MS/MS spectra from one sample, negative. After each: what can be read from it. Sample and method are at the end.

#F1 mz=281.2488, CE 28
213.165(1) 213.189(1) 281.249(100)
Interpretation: Ion formula C18H33O2-; adduct and structure open. This scan alone may not settle the call. RT = 0.6 min

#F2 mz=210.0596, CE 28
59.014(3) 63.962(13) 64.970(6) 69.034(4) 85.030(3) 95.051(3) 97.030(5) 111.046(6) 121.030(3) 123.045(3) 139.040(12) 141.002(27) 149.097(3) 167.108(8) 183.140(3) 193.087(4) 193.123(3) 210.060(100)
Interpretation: By mass alone: 123.045 C7H7O2-, 111.046 C6H7O2-, 97.030 C5H5O2-, 95.051 C6H7O-, 85.030 C4H5O2-, 59.014 C2H3O2-. Formula: undetermined. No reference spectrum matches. RT = 0.5 min

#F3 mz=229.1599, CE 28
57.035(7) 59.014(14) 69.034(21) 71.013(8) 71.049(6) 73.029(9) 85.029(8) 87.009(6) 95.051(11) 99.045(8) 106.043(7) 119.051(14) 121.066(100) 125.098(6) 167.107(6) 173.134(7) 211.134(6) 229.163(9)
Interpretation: Ion formula probably C16H21O-. Estimated probability 0.51. The spectrum may be mixed. RT = 0.5 min.
Peak assignments: m/z 57.035 C3H5O-; m/z 69.034 C4H5O-; m/z 71.049 C4H7O-; m/z 95.051 C6H7O-; m/z 119.051 C8H7O-; m/z 121.066 C8H9O-; m/z 125.098 C8H13O-; m/z 173.134 C13H17- loss of C3H4O

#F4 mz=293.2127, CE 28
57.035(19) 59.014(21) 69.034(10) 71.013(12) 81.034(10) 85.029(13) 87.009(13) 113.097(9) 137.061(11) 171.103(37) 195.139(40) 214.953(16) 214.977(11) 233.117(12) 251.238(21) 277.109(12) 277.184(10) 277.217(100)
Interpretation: Likely formula C18H30O3 ([M-H]-, ion C18H29O3-). The spectrum may be mixed. RT = 0.5 min

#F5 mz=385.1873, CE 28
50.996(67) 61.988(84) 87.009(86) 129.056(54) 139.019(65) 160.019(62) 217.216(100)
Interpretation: Ion formula probably C19H29O8-. Another ion of the same compound would help confirm this. The spectrum may be mixed. RT = 0.5 min

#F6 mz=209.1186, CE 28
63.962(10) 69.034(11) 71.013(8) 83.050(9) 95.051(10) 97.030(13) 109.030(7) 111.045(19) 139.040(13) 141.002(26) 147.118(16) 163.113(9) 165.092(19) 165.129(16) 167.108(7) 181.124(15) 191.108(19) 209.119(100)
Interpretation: Ion formula C12H17O3-; adduct and structure open. Estimated probability 0.99. RT = 0.5 min.
Peak assignments: m/z 69.034 C4H5O-; m/z 71.013 C3H3O2-; m/z 83.050 C5H7O-; m/z 95.051 C6H7O-; m/z 97.030 C5H5O2-; m/z 109.030 C6H5O2-; m/z 111.045 C6H7O2- loss of C6H10O; m/z 139.040 C7H7O3- loss of C5H10; m/z 147.118 C11H15- loss of CH2O3; m/z 163.113 C11H15O- loss of CH2O2; m/z 165.092 C10H13O2- loss of C2H4O; m/z 165.129 C11H17O- loss of CO2; m/z 167.108 C10H15O2- loss of C2H2O; m/z 181.124 C11H17O2- loss of CO; m/z 191.108 C12H15O2- loss of H2O; m/z 209.119 C12H17O3- (precursor)

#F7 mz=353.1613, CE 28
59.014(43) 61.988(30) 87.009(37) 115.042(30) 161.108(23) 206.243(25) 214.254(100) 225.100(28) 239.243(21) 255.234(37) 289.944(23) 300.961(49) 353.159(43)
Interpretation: Ion formula probably C18H25O7-. This scan alone may not settle the call. The spectrum may be mixed. RT = 0.4 min

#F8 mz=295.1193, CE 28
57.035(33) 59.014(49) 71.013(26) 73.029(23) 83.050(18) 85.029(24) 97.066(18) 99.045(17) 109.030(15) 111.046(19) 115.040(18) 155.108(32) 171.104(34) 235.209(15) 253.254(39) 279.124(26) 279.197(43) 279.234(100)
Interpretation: Ion formula probably C15H19O6-. Estimated probability 0.67. The spectrum may be mixed. RT = 0.4 min.
Peak assignments: m/z 57.035 C3H5O-; m/z 59.014 C2H3O2-; m/z 71.013 C3H3O2-; m/z 73.029 C3H5O2-; m/z 83.050 C5H7O-; m/z 85.029 C4H5O2-; m/z 97.066 C6H9O-; m/z 99.045 C5H7O2-; m/z 109.030 C6H5O2-; m/z 111.046 C6H7O2-; m/z 115.040 C5H7O3-; m/z 155.108 C9H15O2-; m/z 171.104 C9H15O3-

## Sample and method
Organism: Mus musculus
Instrument: Thermo Q Exactive HF hybrid Orbitrap
Sample: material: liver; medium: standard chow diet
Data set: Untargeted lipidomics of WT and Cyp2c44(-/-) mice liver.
